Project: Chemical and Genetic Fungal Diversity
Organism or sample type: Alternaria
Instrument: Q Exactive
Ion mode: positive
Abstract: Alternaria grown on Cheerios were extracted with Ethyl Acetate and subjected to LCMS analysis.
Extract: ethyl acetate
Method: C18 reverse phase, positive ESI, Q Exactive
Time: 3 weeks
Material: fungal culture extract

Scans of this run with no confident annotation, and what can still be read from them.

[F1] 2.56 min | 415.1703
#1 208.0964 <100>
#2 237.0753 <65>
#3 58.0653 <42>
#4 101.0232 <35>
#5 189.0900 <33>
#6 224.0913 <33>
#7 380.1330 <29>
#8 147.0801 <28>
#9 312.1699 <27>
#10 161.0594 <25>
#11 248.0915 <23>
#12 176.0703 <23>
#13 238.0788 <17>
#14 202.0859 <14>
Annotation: Tentative composition C18H27N2O9+. Another ion of the same compound would help confirm this.
Fragment ions: 380.1330 C18H22NO8+ (H2O + NH3 lost) | 248.0915 C13H14NO4+ (C5H13NO5 lost) | 237.0753 C12H13O5+ (C6H14N2O4 lost) | 224.0913 C11H14NO4+ (C7H13NO5 lost) | 208.0964 C11H14NO3+ | 202.0859 C12H12NO2+ | 189.0900 C12H13O2+ | 176.0703 C10H10NO2+ | 161.0594 C10H9O2+ | 147.0801 C10H11O+ | 101.0232 C4H5O3+ | 58.0653 C3H8N+

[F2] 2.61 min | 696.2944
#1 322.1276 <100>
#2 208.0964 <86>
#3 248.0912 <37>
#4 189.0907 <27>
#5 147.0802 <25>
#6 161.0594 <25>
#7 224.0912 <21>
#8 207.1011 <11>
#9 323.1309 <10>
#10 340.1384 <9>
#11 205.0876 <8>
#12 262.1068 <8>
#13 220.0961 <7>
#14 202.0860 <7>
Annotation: Ion C32H46N3O14+, likely [2M+NH4]+ of C16H21NO7; structure open. Another ion of the same compound would help confirm this.
Fragment ions: 340.1384 C16H22NO7+ | 322.1276 C16H20NO6+ | 262.1068 C14H16NO4+ | 248.0912 C13H14NO4+ | 224.0912 C11H14NO4+ | 220.0961 C12H14NO3+ | 208.0964 C11H14NO3+ | 207.1011 C12H15O3+ | 202.0860 C12H12NO2+ | 189.0907 C12H13O2+ | 161.0594 C10H9O2+ | 147.0802 C10H11O+

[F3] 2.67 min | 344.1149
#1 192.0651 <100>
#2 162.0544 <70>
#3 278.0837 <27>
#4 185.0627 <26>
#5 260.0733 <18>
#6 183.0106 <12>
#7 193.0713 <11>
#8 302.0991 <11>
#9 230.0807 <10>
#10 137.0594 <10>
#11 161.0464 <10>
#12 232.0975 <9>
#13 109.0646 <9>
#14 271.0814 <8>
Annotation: Tentative formulas, best first: C15H22NO6S+ 0.86. Top candidate: [M+H]+ of C15H21NO6S. Assuming C15H22NO6S+: main product ions: 278.0837 C14H16NO3S+, 260.0733 C14H14NO2S+, 230.0807 C13H12NO3+, 192.0651 C10H10NO3+, 185.0627 C9H13O2S+, 183.0106 C8H7O3S+, 162.0544 C9H8NO2+, 137.0594 C8H9O2+, 109.0646 C7H9O+.

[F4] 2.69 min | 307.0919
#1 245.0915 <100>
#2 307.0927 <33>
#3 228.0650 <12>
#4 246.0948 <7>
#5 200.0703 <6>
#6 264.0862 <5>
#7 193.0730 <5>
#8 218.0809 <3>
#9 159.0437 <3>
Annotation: Tentative formulas, best first: C14H15N2O6+ 0.81. Top candidate: [M+H]+ of C14H14N2O6. Assuming C14H15N2O6+: fragment formulas: 264.0862 C13H14NO5+, 245.0915 C13H13N2O3+, 228.0650 C13H10NO3+, 200.0703 C12H10NO2+.

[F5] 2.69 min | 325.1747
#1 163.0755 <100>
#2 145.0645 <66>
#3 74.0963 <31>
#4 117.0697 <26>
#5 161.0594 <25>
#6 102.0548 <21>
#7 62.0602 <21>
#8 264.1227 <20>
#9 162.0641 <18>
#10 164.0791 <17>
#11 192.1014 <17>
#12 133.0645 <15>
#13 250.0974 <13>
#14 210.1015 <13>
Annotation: Tentative composition C16H25N2O5+. This scan alone may not settle the call.
Fragment ions: 264.1227 C14H18NO4+ (C2H7NO lost) | 192.1014 C11H14NO2+ (C5H11NO3 lost) | 163.0755 C10H11O2+ (C6H14N2O3 lost) | 161.0594 C10H9O2+ (C6H16N2O3 lost) | 145.0645 C10H9O+ (C6H16N2O4 lost) | 133.0645 C9H9O+ (C7H16N2O4 lost) | 117.0697 C9H9+ | 102.0548 C4H8NO2+ | 74.0963 C4H12N+ | 62.0602 C2H8NO+

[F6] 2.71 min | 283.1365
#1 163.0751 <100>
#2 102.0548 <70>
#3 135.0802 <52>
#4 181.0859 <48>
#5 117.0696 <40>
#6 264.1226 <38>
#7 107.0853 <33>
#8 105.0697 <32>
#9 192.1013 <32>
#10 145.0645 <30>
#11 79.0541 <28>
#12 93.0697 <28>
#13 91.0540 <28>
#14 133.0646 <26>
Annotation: Fragments with one fitting formula: 135.0802 C9H11O+, 117.0696 C9H9+, 107.0853 C8H11+, 105.0697 C8H9+, 102.0548 C4H8NO2+, 93.0697 C7H9+, 91.0540 C7H7+, 79.0541 C6H7+. Commonly read as 91.0540 (benzyl or tropylium), though other structures fit.

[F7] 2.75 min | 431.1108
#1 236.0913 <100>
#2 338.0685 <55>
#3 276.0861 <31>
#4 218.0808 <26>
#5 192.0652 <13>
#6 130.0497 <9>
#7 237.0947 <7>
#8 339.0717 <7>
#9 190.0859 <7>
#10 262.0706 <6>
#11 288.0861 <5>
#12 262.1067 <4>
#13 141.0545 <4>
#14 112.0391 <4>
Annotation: Tentative formulas, best first: C17H23N2O9S+ 0.72. Top candidate: [M+H]+ of C17H22N2O9S. Assuming C17H23N2O9S+: fragment formulas: 338.0685 C15H16NO6S+, 288.0861 C15H14NO5+, 276.0861 C14H14NO5+, 262.1067 C14H16NO4+, 262.0706 C13H12NO5+, 236.0913 C12H14NO4+, 218.0808 C12H12NO3+, 192.0652 C10H10NO3+, 190.0859 C11H12NO2+, 130.0497 C5H8NO3+.

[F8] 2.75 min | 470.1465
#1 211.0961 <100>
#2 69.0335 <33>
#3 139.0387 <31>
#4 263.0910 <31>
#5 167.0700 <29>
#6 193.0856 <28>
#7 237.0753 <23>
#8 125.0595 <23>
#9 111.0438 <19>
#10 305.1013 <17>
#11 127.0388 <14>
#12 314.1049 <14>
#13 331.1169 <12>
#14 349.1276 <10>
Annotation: Tentative formulas, best first: C21H28NO9S+ 0.85; C24H25ClN3O5+ 0.12. Assuming C21H28NO9S+: fragments: 349.1276 C18H21O7+, 331.1169 C18H19O6+, 314.1049 C14H20NO5S+, 305.1013 C16H17O6+, 263.0910 C14H15O5+, 237.0753 C12H13O5+, 211.0961 C11H15O4+, 193.0856 C11H13O3+, 167.0700 C9H11O3+, 139.0387 C7H7O3+, 127.0388 C6H7O3+, 125.0595 C7H9O2+, 111.0438 C6H7O2+, 69.0335 C4H5O+.
